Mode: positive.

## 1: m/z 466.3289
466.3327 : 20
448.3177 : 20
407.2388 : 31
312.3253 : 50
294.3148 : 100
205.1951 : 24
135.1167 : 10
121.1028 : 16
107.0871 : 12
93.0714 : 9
Ion C23H49NO6P+, likely [M+H]+ of C23H48NO6P; structure open. Class: Glycerophospholipids. A better scan would help confirm this. Confidence 0.90. It comes off at 417 s.
Peak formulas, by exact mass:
466.3327 C23H49NO6P+ (precursor)
448.3177 C23H47NO5P+ (loss of H2O)
312.3253 C20H42NO+ (loss of C3H7O5P)
294.3148 C20H40N+ (loss of C3H9O6P)
205.1951 C15H25+
135.1167 C10H15+

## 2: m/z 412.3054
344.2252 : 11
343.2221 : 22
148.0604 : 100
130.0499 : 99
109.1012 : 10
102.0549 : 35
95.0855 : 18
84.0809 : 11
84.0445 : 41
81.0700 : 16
Tentatively the lipid FA 18:1 amide of glutamic acid (C23H41NO5, [M+H]+). Confidence 0.52. It comes off at 419 s.
Peak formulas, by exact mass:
148.0604 C5H10NO4+
130.0499 C5H8NO3+
109.1012 C8H13+
102.0549 C4H8NO2+
95.0855 C7H11+
84.0809 C5H10N+
84.0445 C4H6NO+
81.0700 C6H9+

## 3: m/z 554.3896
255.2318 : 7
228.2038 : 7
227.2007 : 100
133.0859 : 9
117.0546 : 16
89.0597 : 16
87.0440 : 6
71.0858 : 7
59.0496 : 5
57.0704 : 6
Tentative composition C27H56NO10+. A better scan would help confirm this. Confidence 0.89. It comes off at 426 s.
Peak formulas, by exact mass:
255.2318 C16H31O2+
227.2007 C14H27O2+
117.0546 C5H9O3+
89.0597 C4H9O2+
87.0440 C4H7O2+
71.0858 C5H11+
59.0496 C3H7O+
57.0704 C4H9+

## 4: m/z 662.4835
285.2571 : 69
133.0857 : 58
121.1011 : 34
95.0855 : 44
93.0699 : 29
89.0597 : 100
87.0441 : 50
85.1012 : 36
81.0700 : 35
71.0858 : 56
Tentative composition C35H68NO10+. Confidence 0.69. It comes off at 428 s.
Peak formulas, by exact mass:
285.2571 C21H33+
121.1011 C9H13+
95.0855 C7H11+
93.0699 C7H9+
87.0441 C4H7O2+
85.1012 C6H13+
81.0700 C6H9+
71.0858 C5H11+

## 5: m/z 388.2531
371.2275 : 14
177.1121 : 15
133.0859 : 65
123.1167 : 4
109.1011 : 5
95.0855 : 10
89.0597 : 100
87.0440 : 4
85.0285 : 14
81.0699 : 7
Likely Octaethylene glycol, OCCOCCOCCOCCOCCOCCOCCOCCO (C16H34O9, [M+NH4]+). Confidence 0.88. It comes off at 429 s.
Peak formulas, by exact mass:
371.2275 C16H35O9+ (loss of NH3)
177.1121 C8H17O4+ from *CCOCCOCCOCCO
123.1167 C9H15+
109.1011 C8H13+
95.0855 C7H11+
89.0597 C4H9O2+ from *CCOCCO
87.0440 C4H7O2+
85.0285 C4H5O2+
81.0699 C6H9+
Structure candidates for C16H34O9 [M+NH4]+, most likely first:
Octaethylene glycol, OCCOCCOCCOCCOCCOCCOCCOCCO, p=0.88
none of these, p=0.12

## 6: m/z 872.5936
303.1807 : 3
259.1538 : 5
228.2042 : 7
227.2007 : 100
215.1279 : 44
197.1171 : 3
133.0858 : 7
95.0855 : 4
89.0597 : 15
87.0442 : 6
Ion C43H86NO16+, likely [M+NH4]+ of C43H82O16; structure open. Confidence 0.75. It comes off at 435 s.
Peak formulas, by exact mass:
259.1538 C13H23O5+
227.2007 C14H27O2+
215.1279 C11H19O4+
89.0597 C4H9O2+
87.0442 C4H7O2+
Structure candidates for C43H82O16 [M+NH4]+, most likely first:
CCCCCCCCCCCC(=O)OCCOCCOCCOCCOCCOCCOCCOCCOCCOCCOCCOC(=O)CCCCCCCC(=O)O (in silico), p=0.15
none of these, p=0.85

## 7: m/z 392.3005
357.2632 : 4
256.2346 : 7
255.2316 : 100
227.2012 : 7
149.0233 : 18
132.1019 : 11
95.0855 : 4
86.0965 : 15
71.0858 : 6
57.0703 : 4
Tentative composition C20H42NO6+. Confidence 0.61. It comes off at 438 s.
Peak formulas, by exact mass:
255.2316 C16H31O2+ (loss of C4H11NO4)
227.2012 C14H27O2+ (loss of C6H15NO4)
95.0855 C7H11+
71.0858 C5H11+
57.0703 C4H9+
Structure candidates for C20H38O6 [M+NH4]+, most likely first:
CCCCCCCCCCCCCC(=O)OCCOCCOCC(=O)O (in silico), p=0.15
none of these, p=0.85

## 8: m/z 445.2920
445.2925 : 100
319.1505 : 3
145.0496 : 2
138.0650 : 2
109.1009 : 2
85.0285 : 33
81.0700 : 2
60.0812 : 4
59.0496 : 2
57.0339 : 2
Fragments with one fitting formula: 109.1009 C8H13+, 85.0285 C4H5O2+, 81.0700 C6H9+, 60.0812 C3H10N+, 59.0496 C3H7O+, 57.0339 C3H5O+. Possible markers: 85.0285 (the acylcarnitine marker). No confident formula. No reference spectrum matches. It comes off at 449 s.

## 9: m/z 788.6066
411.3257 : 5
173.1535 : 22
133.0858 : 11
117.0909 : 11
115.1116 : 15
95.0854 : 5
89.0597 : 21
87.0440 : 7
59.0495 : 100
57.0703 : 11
Ion C40H86NO13+, likely [M+NH4]+ of C40H82O13; structure open. Class: Organooxygen compounds. Confidence 0.83. It comes off at 452 s.
Peak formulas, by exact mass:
411.3257 C28H43O2+
173.1535 C10H21O2+
117.0909 C6H13O2+
115.1116 C7H15O+
95.0854 C7H11+
89.0597 C4H9O2+
87.0440 C4H7O2+
59.0495 C3H7O+
57.0703 C4H9+
Structure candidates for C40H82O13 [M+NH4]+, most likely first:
CCCCOCC(C)OCC(C)OCC(C)OCC(C)OCC(C)OCC(C)OCC(C)OCC(C)OCC(C)OCC(C)OCC(C)OCC(C)O, p=0.40
CCCCOC(C)COC(C)COC(C)COC(C)COC(C)COC(C)COC(C)COC(C)COC(C)COC(C)COC(C)COC(C)CO, p=0.26
none of these, p=0.34

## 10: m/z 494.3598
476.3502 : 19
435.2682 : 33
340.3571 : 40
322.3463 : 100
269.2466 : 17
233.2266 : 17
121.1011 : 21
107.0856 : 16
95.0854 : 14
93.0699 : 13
Ion C25H53NO6P+, likely [M+H]+ of C25H52NO6P; structure open. Confidence 0.96. It comes off at 456 s.
Peak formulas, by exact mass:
476.3502 C25H51NO5P+ (loss of H2O)
340.3571 C22H46NO+ (loss of C3H7O5P)
322.3463 C22H44N+ (loss of C3H9O6P)
269.2466 C17H33O2+
233.2266 C17H29+
121.1011 C9H13+
107.0856 C8H11+
95.0854 C7H11+
93.0699 C7H9+

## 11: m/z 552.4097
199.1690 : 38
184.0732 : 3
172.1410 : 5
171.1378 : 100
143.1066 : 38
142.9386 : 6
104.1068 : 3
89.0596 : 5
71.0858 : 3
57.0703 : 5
[M+NH4]+ of C28H54O9; a weak lead is CCCCCCCC(=O)OCCOCCOCCOCCOCCOCCOC(=O)CCCCCCC or something close to it. Confidence 0.51. It comes off at 457 s.
Peak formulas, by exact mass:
199.1690 C12H23O2+
171.1378 C10H19O2+
143.1066 C8H15O2+
89.0596 C4H9O2+
57.0703 C4H9+
Structure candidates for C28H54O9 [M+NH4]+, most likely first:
CCCCCCCC(=O)OCCOCCOCCOCCOCCOCCOC(=O)CCCCCCC, p=0.42
CCCCCCCCCC(=O)OCCOCCOCCOCCOCCOCCOC(=O)CCCCC, p=0.30
CCCCCCCC(=O)OCCOCCOCCOCCOCCOCCOC(=O)C(CC)CCCC, p=0.05
none of these, p=0.23

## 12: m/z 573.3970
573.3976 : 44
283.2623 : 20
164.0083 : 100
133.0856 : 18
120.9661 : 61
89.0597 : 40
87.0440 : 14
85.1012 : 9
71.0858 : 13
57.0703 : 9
Ion C29H58NaO9+, likely [M+Na]+ of C29H58O9; structure open. This ion alone may not settle the call. Confidence 0.75. It comes off at 457 s.
Peak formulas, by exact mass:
573.3976 C29H58NaO9+ (precursor)
283.2623 C18H35O2+
89.0597 C4H9O2+
87.0440 C4H7O2+
85.1012 C6H13+
71.0858 C5H11+
57.0703 C4H9+

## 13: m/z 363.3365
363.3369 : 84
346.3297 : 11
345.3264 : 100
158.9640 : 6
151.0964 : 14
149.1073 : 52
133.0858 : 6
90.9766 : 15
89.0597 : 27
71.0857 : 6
Mass differences fit H2O to 345.3264. Formula candidates: C23H43N2O+ (score 0.95, explains 47%). The first would be C23H42N2O as [M+H]+. Assuming C23H43N2O+: fragment formulas: 345.3264 C23H41N2+, 149.1073 C9H13N2+, 71.0857 C5H11+. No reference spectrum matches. It comes off at 462 s.

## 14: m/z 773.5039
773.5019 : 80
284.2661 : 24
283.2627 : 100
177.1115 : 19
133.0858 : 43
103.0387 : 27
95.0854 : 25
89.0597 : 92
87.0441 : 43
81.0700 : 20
Fragments with one fitting formula: 103.0387 C4H7O3+, 95.0854 C7H11+, 89.0597 C4H9O2+, 87.0441 C4H7O2+, 81.0700 C6H9+. Possible markers: 89.0597 (polyethylene glycol unit). No confident formula. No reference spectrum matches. It comes off at 464 s.

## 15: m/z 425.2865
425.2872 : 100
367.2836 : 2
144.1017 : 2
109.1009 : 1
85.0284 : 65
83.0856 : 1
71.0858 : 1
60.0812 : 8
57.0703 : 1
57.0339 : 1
Ion C22H42NaO6+, likely [M+Na]+ of C22H42O6; structure open. This ion alone may not settle the call. Confidence 0.78. It comes off at 475 s.
Peak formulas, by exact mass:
425.2872 C22H42NaO6+ (precursor)
85.0284 C4H5O2+

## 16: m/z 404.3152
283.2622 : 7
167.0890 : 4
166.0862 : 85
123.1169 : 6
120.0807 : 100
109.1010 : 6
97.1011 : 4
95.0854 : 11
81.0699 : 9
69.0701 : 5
[M+H]+ of C25H41NO3; probably Phe-C16:0, CCCCCCCCCCCCCCCC(=O)NC(Cc1ccccc1)C(=O)O or a near isomer. Class: Carboxylic acids and derivatives. Confidence 0.82. It comes off at 477 s.
Peak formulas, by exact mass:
283.2622 C18H35O2+ (loss of C7H7NO)
166.0862 C9H12NO2+
123.1169 C9H15+
120.0807 C8H10N+
109.1010 C8H13+
97.1011 C7H13+
95.0854 C7H11+
81.0699 C6H9+
69.0701 C5H9+
Structure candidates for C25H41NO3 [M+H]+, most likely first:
Phe-C16:0, CCCCCCCCCCCCCCCC(=O)NC(Cc1ccccc1)C(=O)O, p=0.82
none of these, p=0.18

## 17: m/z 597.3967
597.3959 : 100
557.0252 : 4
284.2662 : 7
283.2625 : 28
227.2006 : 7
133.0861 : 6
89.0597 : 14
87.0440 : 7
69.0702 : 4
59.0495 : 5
Tentative composition C31H58NaO9+. This ion alone may not settle the call. Confidence 0.58. It comes off at 482 s.
Peak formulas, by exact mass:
597.3959 C31H58NaO9+ (precursor)
283.2625 C18H35O2+
227.2006 C14H27O2+
87.0440 C4H7O2+
69.0702 C5H9+
59.0495 C3H7O+

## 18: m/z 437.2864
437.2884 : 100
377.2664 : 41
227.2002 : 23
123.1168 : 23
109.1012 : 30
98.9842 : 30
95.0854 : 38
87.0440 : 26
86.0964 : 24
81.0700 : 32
Mass differences fit C2H4O2 to 377.2664. Fragments with one fitting formula: 123.1168 C9H15+, 109.1012 C8H13+, 95.0854 C7H11+, 87.0440 C4H7O2+, 86.0964 C5H12N+, 81.0700 C6H9+. Possible markers: 86.0964 (leucine or isoleucine immonium). Formula candidates: C20H41N2O8+ (score 0.09, explains 93%). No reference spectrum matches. It comes off at 483 s.

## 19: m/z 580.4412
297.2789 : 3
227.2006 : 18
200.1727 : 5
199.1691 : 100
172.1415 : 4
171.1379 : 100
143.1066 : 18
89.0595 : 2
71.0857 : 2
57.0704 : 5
Likely CCCCCCCCCC(=O)OCCOCCOCCOCCOCCOCCOC(=O)CCCCCCC (C30H58O9, [M+NH4]+). Confidence 0.74. It comes off at 489 s.
Peak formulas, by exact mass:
227.2006 C14H27O2+
199.1691 C12H23O2+ from *CCOC(=O)CCCCCCCCC
171.1379 C10H19O2+
143.1066 C8H15O2+ from *OC(=O)CCCCCCC
57.0704 C4H9+ from *CCCC
Structure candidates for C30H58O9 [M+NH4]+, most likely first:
CCCCCCCCCC(=O)OCCOCCOCCOCCOCCOCCOC(=O)CCCCCCC, p=0.74
CCCCCCCCCC(=O)OCCOCCOCCOCCOCCOCCOC(=O)C(CC)CCCC, p=0.06
none of these, p=0.20

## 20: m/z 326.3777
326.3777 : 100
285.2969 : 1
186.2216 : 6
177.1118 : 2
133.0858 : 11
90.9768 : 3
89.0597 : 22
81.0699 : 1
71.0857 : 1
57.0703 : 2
Ion formula C22H48N+; adduct and structure open. It comes off at 490 s.

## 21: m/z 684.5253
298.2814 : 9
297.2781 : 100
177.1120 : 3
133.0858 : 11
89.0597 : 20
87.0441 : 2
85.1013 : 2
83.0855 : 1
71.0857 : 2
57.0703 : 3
Fragments with one fitting formula: 89.0597 C4H9O2+. Possible markers: 89.0597 (polyethylene glycol unit). Formula candidates: C35H74NO11+ (score 0.35, explains 90%). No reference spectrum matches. It comes off at 491 s.

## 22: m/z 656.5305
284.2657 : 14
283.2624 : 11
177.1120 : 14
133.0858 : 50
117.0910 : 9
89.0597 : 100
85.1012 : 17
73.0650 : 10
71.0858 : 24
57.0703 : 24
[M+NH4]+ of C34H70O10; probably CCCCCCCCCCCCCCCCOCCOCCOCCOCCOCCOCCOCCOCCOCCO or a near isomer. Confidence 0.70. It comes off at 494 s.
Peak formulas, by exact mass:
283.2624 C18H35O2+
117.0910 C6H13O2+
85.1012 C6H13+
73.0650 C4H9O+
71.0858 C5H11+
57.0703 C4H9+
Structure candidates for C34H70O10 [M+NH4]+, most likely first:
CCCCCCCCCCCCCCCCOCCOCCOCCOCCOCCOCCOCCOCCOCCO, p=0.70
none of these, p=0.30

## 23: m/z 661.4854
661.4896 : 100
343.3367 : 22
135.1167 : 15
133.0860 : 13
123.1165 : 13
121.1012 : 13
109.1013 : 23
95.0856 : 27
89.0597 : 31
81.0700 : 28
Ion C34H70NaO10+, likely [M+Na]+ of C34H70O10; structure open. This ion alone may not settle the call. Confidence 0.86. It comes off at 494 s.
Peak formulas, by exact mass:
661.4896 C34H70NaO10+ (precursor)
343.3367 C25H43+
135.1167 C10H15+
123.1165 C9H15+
121.1012 C9H13+
109.1013 C8H13+
95.0856 C7H11+
81.0700 C6H9+

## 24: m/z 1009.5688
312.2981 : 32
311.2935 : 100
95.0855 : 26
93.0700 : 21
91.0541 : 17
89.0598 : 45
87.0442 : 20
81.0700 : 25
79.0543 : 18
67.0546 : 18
Fragments with one fitting formula: 95.0855 C7H11+, 93.0700 C7H9+, 91.0541 C7H7+, 89.0598 C4H9O2+, 87.0442 C4H7O2+, 81.0700 C6H9+, 79.0543 C6H7+, 67.0546 C5H7+. Possible markers: 91.0541 (benzyl or tropylium), 89.0598 (polyethylene glycol unit). No confident formula. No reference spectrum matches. It comes off at 496 s.

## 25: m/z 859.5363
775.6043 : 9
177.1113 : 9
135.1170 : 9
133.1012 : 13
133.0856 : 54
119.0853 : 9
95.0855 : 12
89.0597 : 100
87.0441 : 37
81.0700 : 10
Fragments with one fitting formula: 135.1170 C10H15+, 119.0853 C9H11+, 95.0855 C7H11+, 89.0597 C4H9O2+, 87.0441 C4H7O2+, 81.0700 C6H9+. Possible markers: 89.0597 (polyethylene glycol unit). No confident formula. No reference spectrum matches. It comes off at 507 s.

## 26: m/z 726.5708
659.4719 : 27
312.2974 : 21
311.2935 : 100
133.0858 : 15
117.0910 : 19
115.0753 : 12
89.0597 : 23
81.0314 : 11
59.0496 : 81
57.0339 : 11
Ion C38H80NO11+, likely [M+NH4]+ of C38H76O11; structure open. Class: Fatty Acyls. A better scan would help confirm this. Confidence 0.88. It comes off at 510 s.
Peak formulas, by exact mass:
311.2935 C20H39O2+
117.0910 C6H13O2+
115.0753 C6H11O2+
59.0496 C3H7O+
57.0339 C3H5O+
Structure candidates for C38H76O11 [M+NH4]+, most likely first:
CCCCCCCCCCCCCCCCCC(=O)OCCOCCOCCOCCOCCOCCOCCOCCOCCOCC, p=0.39
CCCCCCCCCCCCOCCOCCOCCOCCOCCOCCOCCOCCOCCOC(=O)CCCCCCC, p=0.08
CCCCCCCCC=CCCCCCCCCOCCOCCOCCOCCOCCOCCOCCOCCOCCOCCO, p=0.07
CCCCCCCCCCCC(=O)OCCOCCOCCOCCOCCOCCOCCOCCOCCOCCCCCCCC, p=0.03
none of these, p=0.43

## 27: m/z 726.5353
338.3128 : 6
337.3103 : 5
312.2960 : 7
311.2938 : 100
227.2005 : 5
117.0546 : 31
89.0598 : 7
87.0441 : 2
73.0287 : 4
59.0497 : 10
[M+NH4]+ of C37H72O12; a weak lead is CCCCCCCCCCCCCCCCCC(=O)OCCOCCOCCOCCOCCOCCOCCOCCOCCC(=O)O or something close to it. Confidence 0.57. It comes off at 526 s.
Peak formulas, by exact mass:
337.3103 C22H41O2+
311.2938 C20H39O2+
227.2005 C14H27O2+
117.0546 C5H9O3+
89.0598 C4H9O2+
59.0497 C3H7O+
Structure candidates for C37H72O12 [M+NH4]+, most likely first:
CCCCCCCCCCCCCCCCCC(=O)OCCOCCOCCOCCOCCOCCOCCOCCOCCC(=O)O, p=0.57
CCCCCCCCCCCCCCCCCC(=O)OCCOCCOCCOCCOCCOCCOCCOCCOCC(=O)OC, p=0.09
none of these, p=0.34

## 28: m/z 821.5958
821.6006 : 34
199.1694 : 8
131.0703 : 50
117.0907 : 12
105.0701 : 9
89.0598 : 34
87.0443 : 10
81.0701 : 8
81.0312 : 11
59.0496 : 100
Ion C42H86NaO13+, likely [M+Na]+ of C42H86O13; structure open. This ion alone may not settle the call. Confidence 0.73. It comes off at 526 s.
Peak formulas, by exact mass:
821.6006 C42H86NaO13+ (precursor)
199.1694 C12H23O2+
131.0703 C6H11O3+
117.0907 C6H13O2+
105.0701 C8H9+
89.0598 C4H9O2+
87.0443 C4H7O2+
81.0701 C6H9+
81.0312 C3H6NaO+
59.0496 C3H7O+

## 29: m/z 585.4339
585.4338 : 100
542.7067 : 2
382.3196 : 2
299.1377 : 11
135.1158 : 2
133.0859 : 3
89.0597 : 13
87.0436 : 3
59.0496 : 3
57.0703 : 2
Ion C31H62NaO8+, likely [M+Na]+ of C31H62O8; structure open. A better scan would help confirm this. Confidence 0.84. It comes off at 530 s.
Peak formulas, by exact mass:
585.4338 C31H62NaO8+ (precursor)
135.1158 C10H15+
87.0436 C4H7O2+
59.0496 C3H7O+
57.0703 C4H9+
Structure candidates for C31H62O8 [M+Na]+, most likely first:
CCCCCCCCCCCC(=O)OCCOCCOCCOCCOCCOCCOCCCCCCC, p=0.39
none of these, p=0.61

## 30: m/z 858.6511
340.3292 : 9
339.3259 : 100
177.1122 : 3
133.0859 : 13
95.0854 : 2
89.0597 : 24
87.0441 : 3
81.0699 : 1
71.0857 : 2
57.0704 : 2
Ion C44H92NO14+, likely [M+NH4]+ of C44H88O14; structure open. Confidence 0.88. It comes off at 536 s.
Peak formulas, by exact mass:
339.3259 C22H43O2+
89.0597 C4H9O2+
Structure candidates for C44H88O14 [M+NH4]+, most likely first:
CCCCCCCCCCCCCCCCCCCC(=O)OCCOCCOCCOCCOCCOCCOCCOCCOCCOCCOCCOCCO (in silico), p=0.18
CCCCCCCCC=CCCCCCCCCOCCOCCOCCOCCOCCOCCOCCOCCOCCOCCOCCOCCOCCO (in silico), p=0.03
none of these, p=0.79

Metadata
Organism or sample type: Homo sapiens
Acquired on: Q Exactive
Study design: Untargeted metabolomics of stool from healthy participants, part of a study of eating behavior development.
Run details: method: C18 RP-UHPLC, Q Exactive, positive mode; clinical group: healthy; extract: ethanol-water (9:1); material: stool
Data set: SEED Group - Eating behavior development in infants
Tags: Metabolomics
MassIVE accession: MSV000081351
